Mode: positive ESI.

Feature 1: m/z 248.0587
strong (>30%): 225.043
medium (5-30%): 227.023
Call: Reads as siloxane background ion. This scan alone may not settle the call. Confidence 0.93. Eluted at 2.2 min.

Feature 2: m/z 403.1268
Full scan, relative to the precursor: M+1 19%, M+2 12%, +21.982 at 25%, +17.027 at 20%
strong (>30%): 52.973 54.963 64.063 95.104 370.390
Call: Best ion formula, uncertain: C21H20N2NaO5+. This scan alone may not settle the call. Much of the strong signal is not assigned to this ion. Eluted at 2.1 min.

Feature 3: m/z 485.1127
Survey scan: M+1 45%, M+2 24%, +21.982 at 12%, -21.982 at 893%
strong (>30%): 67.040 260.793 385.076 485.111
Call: Best ion formula, uncertain: C23H21F3N2NaO3S+. Another ion of the same compound would help confirm this. Confidence 0.88. Eluted at 2.1 min.

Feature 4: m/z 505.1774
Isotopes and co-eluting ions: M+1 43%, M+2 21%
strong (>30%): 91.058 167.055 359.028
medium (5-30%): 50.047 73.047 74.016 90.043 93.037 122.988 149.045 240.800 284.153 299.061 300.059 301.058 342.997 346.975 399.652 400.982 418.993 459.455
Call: Reads as siloxane background ion. Confidence 0.95. Eluted at 2.1 min.

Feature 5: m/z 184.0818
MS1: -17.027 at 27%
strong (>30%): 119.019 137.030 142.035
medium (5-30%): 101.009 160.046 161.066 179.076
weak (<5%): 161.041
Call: Probably not a sample metabolite as such: magnesium adduct ion, MgC7H14NO3+. Confidence 0.67. Eluted at 2.1 min.

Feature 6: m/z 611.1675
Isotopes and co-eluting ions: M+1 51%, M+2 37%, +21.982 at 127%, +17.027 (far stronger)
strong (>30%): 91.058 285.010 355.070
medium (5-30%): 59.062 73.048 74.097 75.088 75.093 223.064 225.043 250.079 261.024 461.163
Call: Reads as siloxane background ion. This scan alone may not settle the call. Confidence 0.93. Eluted at 2.2 min.

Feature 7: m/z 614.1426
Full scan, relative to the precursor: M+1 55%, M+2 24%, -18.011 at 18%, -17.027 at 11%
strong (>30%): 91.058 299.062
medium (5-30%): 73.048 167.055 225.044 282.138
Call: Reads as siloxane background ion. Confidence 0.95. Eluted at 2.2 min.

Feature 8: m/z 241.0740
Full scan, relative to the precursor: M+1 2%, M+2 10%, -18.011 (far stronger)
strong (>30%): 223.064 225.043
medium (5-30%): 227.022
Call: Reads as siloxane background ion. Confidence 0.95. Eluted at 2.2 min.

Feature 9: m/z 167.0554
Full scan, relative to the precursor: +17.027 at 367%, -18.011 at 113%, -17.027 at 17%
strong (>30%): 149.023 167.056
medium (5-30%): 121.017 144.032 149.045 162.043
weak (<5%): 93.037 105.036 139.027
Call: Composition C5H11O6+; not identified further. This scan alone may not settle the call. Eluted at 2.1 min.

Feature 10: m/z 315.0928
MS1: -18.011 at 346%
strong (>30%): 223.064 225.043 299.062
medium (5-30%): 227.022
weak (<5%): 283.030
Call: Reads as siloxane background ion. Confidence 0.95. Eluted at 2.1 min.

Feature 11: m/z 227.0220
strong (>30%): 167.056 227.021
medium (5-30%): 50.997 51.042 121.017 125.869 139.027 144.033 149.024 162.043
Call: Reads as siloxane background ion. Confidence 0.95. Eluted at 2.1 min.

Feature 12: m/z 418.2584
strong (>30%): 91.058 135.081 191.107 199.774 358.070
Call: C24H36NO5+; most likely C24H32O5 as [M+NH4]+. No structure assigned. This scan alone may not settle the call. Confidence 0.81. The spectrum may be mixed. Eluted at 2.1 min.

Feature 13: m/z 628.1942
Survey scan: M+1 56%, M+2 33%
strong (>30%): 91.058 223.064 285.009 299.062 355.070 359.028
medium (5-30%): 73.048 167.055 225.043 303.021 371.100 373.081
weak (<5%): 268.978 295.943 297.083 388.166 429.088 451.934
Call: Reads as siloxane background ion. Confidence 0.95. Eluted at 2.2 min.

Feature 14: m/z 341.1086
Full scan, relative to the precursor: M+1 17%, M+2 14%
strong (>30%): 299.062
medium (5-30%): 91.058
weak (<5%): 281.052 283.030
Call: Reads as siloxane background ion. Confidence 0.95. Eluted at 2.2 min.

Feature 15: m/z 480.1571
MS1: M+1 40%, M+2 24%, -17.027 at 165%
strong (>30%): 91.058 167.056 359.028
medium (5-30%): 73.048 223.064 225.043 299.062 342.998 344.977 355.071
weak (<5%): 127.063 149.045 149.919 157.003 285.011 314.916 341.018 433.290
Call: Reads as siloxane background ion. Confidence 0.95. Eluted at 2.1 min.

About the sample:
Sample origin: Homo sapiens
Acquired on: Thermo Scientific Q Exactive Orbitrap
Treatment: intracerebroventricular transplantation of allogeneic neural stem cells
Material: cerebrospinal fluid
Time: run-in start (before transplantation)
Method: lipidomics positive mode
Clinical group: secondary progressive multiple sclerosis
Run details: time group: START
Project: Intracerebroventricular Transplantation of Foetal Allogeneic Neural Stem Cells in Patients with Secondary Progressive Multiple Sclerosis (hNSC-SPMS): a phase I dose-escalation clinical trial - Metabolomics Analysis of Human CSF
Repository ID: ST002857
